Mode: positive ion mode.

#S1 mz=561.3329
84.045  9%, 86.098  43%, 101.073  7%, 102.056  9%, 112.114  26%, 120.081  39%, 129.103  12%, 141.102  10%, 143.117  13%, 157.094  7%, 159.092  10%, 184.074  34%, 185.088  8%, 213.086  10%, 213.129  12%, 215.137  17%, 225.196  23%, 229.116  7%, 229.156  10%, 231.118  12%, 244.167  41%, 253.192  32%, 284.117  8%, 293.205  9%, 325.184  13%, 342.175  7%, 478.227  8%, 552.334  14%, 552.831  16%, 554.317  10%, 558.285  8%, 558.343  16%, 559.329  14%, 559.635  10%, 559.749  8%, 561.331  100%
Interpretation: Small ions: 159.092 C10H11N2+, 129.103 C6H13N2O+, 120.081 C8H10N+, 84.045 C4H6NO+. Possible markers: 159.092 (tryptophan immonium), 120.081 (phenylalanine immonium), 84.045 (glutamate or glutamine fragment). Eluted at 3.4 min.

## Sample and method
Organism or sample type: Mus musculus
MS platform: maXis
Preparation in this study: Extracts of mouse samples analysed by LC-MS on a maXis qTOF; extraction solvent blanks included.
Sample metadata: model: MUP-uPA; genotype: wild type
Title: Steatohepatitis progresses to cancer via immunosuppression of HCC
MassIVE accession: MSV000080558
